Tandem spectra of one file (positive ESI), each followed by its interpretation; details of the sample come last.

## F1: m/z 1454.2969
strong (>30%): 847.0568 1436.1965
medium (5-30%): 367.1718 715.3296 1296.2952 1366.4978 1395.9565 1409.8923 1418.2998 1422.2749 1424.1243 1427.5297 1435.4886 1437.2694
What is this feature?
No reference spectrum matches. No formula scored well. Neutral losses: NH3 to 1437.2694, CH4O to 1422.2749. Elutes at 31.7 min.

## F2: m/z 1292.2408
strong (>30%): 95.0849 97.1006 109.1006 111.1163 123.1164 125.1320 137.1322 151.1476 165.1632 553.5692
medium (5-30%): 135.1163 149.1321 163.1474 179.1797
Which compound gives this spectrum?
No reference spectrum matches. No formula scored well. Fragments with one fitting formula: 165.1632 C12H21+, 163.1474 C12H19+, 151.1476 C11H19+, 149.1321 C11H17+, 137.1322 C10H17+, 135.1163 C10H15+, 125.1320 C9H17+, 123.1164 C9H15+, 111.1163 C8H15+, 109.1006 C8H13+, 97.1006 C7H13+, 95.0849 C7H11+. Elutes at 31.8 min.

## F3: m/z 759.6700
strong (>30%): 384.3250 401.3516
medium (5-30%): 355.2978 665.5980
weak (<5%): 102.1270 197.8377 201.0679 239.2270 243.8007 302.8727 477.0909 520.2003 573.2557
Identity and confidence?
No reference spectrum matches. Formula candidates: C44H92N2O5P+, score 0.18. Elutes at 31.8 min.

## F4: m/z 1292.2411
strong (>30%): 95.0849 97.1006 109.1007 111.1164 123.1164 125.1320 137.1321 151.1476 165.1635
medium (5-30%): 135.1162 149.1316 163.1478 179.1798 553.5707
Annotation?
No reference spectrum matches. No formula scored well. Fragments with one fitting formula: 165.1635 C12H21+, 163.1478 C12H19+, 151.1476 C11H19+, 149.1316 C11H17+, 137.1321 C10H17+, 135.1162 C10H15+, 125.1320 C9H17+, 123.1164 C9H15+, 111.1164 C8H15+, 109.1007 C8H13+, 97.1006 C7H13+, 95.0849 C7H11+. Elutes at 31.9 min.

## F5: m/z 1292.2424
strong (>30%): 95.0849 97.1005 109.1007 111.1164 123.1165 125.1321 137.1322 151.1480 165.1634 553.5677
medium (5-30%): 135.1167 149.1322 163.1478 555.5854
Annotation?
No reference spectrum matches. No formula scored well. Fragments with one fitting formula: 165.1634 C12H21+, 163.1478 C12H19+, 151.1480 C11H19+, 149.1322 C11H17+, 137.1322 C10H17+, 135.1167 C10H15+, 125.1321 C9H17+, 123.1165 C9H15+, 111.1164 C8H15+, 109.1007 C8H13+, 97.1005 C7H13+, 95.0849 C7H11+. Elutes at 31.9 min.

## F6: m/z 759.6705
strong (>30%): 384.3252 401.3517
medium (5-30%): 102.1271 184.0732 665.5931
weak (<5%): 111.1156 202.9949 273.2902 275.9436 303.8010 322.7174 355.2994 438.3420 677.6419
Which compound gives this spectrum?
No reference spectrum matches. Formula candidates: C44H92N2O5P+, score 0.20. Fragments with one fitting formula: 102.1271 C6H16N+. Elutes at 32.0 min.

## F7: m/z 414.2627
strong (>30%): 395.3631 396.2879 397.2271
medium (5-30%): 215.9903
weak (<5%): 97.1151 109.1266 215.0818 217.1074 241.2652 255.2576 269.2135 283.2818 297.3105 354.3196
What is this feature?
Tentative composition C25H36NO4+. A better scan would help confirm this. Elutes at 32.0 min.

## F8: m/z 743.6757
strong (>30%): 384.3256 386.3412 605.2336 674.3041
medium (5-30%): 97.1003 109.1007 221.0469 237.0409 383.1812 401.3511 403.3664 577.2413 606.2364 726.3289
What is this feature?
Tentative composition C49H88N2NaO+. A better scan would help confirm this. Elutes at 32.0 min.

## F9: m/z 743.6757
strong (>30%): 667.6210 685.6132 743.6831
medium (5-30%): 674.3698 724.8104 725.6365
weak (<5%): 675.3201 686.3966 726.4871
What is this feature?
Tentative composition C49H88N2NaO+. A better scan would help confirm this. Estimated probability 0.80. Elutes at 32.0 min.
Assigned peaks: 685.6132 C46H80NNaO+•; 743.6831 C49H88N2NaO+ precursor

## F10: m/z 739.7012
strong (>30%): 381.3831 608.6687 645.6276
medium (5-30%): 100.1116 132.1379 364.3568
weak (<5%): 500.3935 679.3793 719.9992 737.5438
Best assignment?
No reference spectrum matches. No formula scored well. Fragments with one fitting formula: 132.1379 C7H18NO+, 100.1116 C6H14N+. Elutes at 32.1 min.

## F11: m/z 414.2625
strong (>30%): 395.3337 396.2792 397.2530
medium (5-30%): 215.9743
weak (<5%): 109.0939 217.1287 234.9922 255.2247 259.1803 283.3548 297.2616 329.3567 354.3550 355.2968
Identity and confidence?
Composition C25H36NO4+; not identified further. A better scan would help confirm this. Some main peaks are unassigned, so the spectrum may be mixed. Elutes at 32.1 min.

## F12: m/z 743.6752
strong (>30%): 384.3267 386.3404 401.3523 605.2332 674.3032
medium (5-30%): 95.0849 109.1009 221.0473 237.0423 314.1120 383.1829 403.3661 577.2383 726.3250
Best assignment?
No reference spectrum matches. No formula scored well. Fragments with one fitting formula: 109.1009 C8H13+, 95.0849 C7H11+. Elutes at 32.1 min.

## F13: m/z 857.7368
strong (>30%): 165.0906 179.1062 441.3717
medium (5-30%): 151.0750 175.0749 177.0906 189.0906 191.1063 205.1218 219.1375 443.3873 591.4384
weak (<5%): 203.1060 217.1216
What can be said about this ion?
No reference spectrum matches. No formula scored well. Fragments with one fitting formula: 165.0906 C10H13O2+, 151.0750 C9H11O2+. Elutes at 32.2 min.

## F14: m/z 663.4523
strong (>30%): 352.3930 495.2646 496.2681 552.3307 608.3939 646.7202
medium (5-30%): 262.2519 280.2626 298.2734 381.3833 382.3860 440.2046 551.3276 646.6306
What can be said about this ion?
Composition C42H64O4P+; not identified further. Some main peaks are unassigned, so the spectrum may be mixed. Elutes at 32.3 min.

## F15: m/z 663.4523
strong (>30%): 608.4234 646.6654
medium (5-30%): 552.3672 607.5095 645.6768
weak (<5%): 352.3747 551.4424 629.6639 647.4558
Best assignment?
Composition C42H64O4P+; not identified further. A better scan would help confirm this. Elutes at 32.3 min.

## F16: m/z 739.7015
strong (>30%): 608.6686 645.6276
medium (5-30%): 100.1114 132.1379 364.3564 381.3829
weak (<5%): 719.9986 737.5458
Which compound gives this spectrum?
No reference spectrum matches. No formula scored well. Fragments with one fitting formula: 132.1379 C7H18NO+, 100.1114 C6H14N+. Elutes at 32.3 min.

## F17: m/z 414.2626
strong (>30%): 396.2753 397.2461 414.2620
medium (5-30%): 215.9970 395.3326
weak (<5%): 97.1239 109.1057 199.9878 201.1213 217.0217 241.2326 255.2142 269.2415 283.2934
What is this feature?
Composition C25H36NO4+; not identified further. A better scan would help confirm this. Some main peaks are unassigned, so the spectrum may be mixed. Elutes at 32.3 min.

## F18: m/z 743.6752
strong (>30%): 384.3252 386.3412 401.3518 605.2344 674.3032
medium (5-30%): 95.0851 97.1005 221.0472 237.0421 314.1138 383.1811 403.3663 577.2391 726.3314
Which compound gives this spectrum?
Tentative composition C49H88N2NaO+. A better scan would help confirm this. Elutes at 32.3 min.

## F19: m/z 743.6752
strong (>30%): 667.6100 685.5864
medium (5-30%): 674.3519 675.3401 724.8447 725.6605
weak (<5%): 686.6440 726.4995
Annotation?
Tentative composition C49H88N2NaO+. A better scan would help confirm this. Elutes at 32.3 min.

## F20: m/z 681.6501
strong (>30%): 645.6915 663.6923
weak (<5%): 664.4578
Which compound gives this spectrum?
Reads as inorganic or metal-containing ion. Estimated probability 0.65. Elutes at 32.4 min.

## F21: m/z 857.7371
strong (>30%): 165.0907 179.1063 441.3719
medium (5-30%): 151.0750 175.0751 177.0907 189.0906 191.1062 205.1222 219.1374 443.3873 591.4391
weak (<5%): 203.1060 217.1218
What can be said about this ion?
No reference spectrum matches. No formula scored well. Fragments with one fitting formula: 165.0907 C10H13O2+, 151.0750 C9H11O2+. Elutes at 32.4 min.

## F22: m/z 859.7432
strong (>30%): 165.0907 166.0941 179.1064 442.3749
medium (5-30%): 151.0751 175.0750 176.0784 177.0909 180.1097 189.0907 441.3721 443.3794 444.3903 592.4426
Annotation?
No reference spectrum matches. No formula scored well. Fragments with one fitting formula: 165.0907 C10H13O2+, 151.0751 C9H11O2+. Elutes at 32.4 min.

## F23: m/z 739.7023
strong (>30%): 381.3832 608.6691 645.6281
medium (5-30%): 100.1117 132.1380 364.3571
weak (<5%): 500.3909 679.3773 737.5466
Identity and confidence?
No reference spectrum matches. Formula candidates: C49H91N2O2+, score 0.60. Assuming C49H91N2O2+: main product ions: 645.6281 C42H81N2O2+, 608.6691 C41H86NO+, 381.3832 C24H49N2O+, 364.3571 C24H46NO+, 132.1380 C7H18NO+, 100.1117 C6H14N+. Elutes at 32.4 min.

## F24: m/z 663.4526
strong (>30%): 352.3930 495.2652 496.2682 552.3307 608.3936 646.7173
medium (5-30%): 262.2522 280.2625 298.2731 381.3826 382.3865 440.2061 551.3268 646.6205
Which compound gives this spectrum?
Composition C42H64O4P+; not identified further. Some main peaks are unassigned, so the spectrum may be mixed. Elutes at 32.5 min.

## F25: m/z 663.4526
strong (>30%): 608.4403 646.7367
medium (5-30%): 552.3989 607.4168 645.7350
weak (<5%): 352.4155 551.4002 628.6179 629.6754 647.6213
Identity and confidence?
Composition C42H64O4P+; not identified further. A better scan would help confirm this. Elutes at 32.5 min.

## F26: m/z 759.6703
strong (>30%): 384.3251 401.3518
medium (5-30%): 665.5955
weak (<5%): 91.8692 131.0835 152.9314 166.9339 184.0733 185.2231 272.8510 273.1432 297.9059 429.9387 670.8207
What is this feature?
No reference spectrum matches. Formula candidates: C44H92N2O5P+, score 0.19. Elutes at 32.5 min.

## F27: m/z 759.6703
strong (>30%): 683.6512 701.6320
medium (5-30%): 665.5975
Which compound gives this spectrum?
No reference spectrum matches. Formula candidates: C44H92N2O5P+, score 0.11. Elutes at 32.5 min.

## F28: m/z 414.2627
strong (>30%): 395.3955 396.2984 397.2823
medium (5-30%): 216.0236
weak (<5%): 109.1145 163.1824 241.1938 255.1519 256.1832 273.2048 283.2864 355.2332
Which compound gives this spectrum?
Composition C25H36NO4+; not identified further. A better scan would help confirm this. Some main peaks are unassigned, so the spectrum may be mixed. Elutes at 32.5 min.

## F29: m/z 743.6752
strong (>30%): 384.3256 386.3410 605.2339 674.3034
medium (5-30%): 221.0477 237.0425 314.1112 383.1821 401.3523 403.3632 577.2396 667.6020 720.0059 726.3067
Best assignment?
Tentative composition C49H88N2NaO+. A better scan would help confirm this. Elutes at 32.5 min.

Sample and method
Source given for the study: soil microbial community
Mass spectrometer: LTQ Orbitrap Velos Pro
Study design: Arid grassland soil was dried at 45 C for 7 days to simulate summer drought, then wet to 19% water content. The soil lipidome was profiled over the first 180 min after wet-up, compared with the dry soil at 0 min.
Sample metadata: treatment: rewetting with water to 19% gravimetric water; method: LC-MS/MS positive mode, reversed-phase lipidomics; material: arid grassland soil; time: 30 min after wet-up
Data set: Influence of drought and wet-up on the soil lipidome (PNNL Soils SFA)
Tags: soil lipidomics, drought, wet-up
Accession: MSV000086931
